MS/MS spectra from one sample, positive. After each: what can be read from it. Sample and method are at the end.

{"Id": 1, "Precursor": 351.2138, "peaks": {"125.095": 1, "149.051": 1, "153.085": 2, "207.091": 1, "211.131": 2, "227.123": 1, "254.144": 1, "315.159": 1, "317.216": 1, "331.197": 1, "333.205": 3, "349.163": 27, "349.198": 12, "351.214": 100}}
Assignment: Best ion formula, uncertain: C18H32NaO5+. RT = 3.0 min

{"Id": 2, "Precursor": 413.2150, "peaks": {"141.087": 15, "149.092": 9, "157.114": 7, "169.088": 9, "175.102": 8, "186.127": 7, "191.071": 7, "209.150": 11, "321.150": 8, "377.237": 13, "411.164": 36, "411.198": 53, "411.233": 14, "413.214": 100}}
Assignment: Losses from the precursor: HCl to 377.237. No formula scored well. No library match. RT = 3.0 min

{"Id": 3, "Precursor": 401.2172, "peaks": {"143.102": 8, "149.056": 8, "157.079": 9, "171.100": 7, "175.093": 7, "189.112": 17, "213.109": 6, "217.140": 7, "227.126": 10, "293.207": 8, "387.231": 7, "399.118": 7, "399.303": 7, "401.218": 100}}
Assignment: Best ion formula, uncertain: C20H33O8+. This ion alone may not settle the call. RT = 3.1 min

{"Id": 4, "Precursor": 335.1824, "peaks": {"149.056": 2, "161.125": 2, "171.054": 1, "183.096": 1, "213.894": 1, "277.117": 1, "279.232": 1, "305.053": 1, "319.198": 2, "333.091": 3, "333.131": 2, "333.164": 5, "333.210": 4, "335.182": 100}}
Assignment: Best ion formula, uncertain: C17H28NaO5+. This ion alone may not settle the call. RT = 3.1 min

{"Id": 5, "Precursor": 411.1625, "peaks": {"99.040": [9, "C3H8NaO2+"], "149.092": [8, "C8H14NaO+"], "153.087": [4, "C7H14NaO2+"], "191.105": 5, "209.114": 5, "233.076": [4, "C11H14NaO4+"], "291.118": [9, "C14H20NaO5+"], "351.140": [39, "C16H24NaO7+ loss of C2H4O2"], "352.154": 4, "375.245": 5, "397.221": 4, "409.181": 10, "409.221": 33, "411.164": [100, "precursor"]}}
Assignment: Best ion formula, uncertain: C18H28NaO9+. RT = 3.1 min

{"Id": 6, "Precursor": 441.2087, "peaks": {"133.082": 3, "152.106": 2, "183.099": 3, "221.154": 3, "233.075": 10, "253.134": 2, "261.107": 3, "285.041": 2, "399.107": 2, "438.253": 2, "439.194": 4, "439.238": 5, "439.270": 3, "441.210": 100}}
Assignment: Best ion formula, uncertain: C20H34NaO9+. This ion alone may not settle the call. RT = 3.1 min

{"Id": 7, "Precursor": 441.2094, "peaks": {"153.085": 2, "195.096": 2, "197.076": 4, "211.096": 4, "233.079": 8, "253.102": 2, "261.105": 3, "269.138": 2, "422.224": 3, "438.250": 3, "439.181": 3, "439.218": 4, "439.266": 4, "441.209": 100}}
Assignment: Best ion formula, uncertain: C20H34NaO9+. This ion alone may not settle the call. RT = 3.1 min

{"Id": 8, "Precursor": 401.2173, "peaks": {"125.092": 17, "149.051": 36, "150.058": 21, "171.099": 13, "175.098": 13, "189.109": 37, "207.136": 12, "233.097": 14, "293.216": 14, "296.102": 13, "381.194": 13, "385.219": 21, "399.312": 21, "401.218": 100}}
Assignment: Best ion formula, uncertain: C20H33O8+. This ion alone may not settle the call. Some main peaks are unassigned, so the spectrum may be mixed. RT = 3.1 min

{"Id": 9, "Precursor": 343.1026, "peaks": {"105.027": 13, "127.074": [8, "C7H11O2+"], "139.112": [7, "C9H15O+"], "163.072": 62, "181.048": [100, "C9H9O4+"], "187.143": 6, "191.106": [8, "C12H15O2+"], "207.134": 6, "211.102": 6, "309.208": 6, "311.098": 6, "325.086": 12, "341.197": 10, "343.099": [10, "precursor"]}}
Assignment: Ion formula C15H19O9+; adduct and structure open. This scan alone may not settle the call. RT = 2.7 min.
Candidates for C15H20O10 [M+H-H2O]+, with the chance of each: COc1cc(C(=O)OCC2OC(O)C(O)C(O)C2O)cc(OC)c1O 27% | Benzoic acid + 1O, 2MeO, O-Hex, COc1cc(C(=O)OC2OC(CO)C(O)C(O)C2O)cc(OC)c1O 6% | not listed 67%

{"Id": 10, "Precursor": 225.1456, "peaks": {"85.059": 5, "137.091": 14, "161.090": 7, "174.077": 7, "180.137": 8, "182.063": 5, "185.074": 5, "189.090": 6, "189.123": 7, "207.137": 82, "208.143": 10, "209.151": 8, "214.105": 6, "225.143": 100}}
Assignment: No formula scored well. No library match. RT = 2.7 min

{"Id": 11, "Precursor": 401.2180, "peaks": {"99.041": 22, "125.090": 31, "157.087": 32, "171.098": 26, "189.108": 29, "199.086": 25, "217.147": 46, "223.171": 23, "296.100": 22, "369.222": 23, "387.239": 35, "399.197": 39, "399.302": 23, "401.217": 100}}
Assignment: Best ion formula, uncertain: C20H33O8+. This ion alone may not settle the call. Some main peaks are unassigned, so the spectrum may be mixed. RT = 3.1 min

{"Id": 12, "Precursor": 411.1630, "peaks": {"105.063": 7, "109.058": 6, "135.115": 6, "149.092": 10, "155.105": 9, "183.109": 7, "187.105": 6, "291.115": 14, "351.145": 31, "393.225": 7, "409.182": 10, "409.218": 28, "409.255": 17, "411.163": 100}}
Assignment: No formula scored well. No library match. RT = 3.1 min

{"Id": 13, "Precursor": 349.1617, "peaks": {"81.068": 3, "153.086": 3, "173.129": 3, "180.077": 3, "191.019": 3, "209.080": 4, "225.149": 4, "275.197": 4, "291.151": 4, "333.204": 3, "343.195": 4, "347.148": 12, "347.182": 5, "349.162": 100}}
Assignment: Losses from the precursor: C6H8O6 to 173.129. No formula scored well. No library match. RT = 2.9 min

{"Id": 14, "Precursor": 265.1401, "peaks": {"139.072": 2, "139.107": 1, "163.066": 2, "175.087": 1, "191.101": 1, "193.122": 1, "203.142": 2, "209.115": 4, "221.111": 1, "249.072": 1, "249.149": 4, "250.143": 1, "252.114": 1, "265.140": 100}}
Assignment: Best ion formula, uncertain: C15H21O4+. This scan alone may not settle the call. RT = 2.7 min

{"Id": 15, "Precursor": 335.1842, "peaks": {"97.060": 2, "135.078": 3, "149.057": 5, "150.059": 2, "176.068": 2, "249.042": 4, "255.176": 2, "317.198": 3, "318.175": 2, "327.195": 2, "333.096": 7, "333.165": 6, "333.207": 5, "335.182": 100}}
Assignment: Best ion formula, uncertain: C17H28NaO5+. This ion alone may not settle the call. RT = 3.0 min

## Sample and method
Organism or sample type: Homo sapiens
Instrument: maXis
This injection: clinical group: healthy; material: skin
Data set: DrugMetabolism
MassIVE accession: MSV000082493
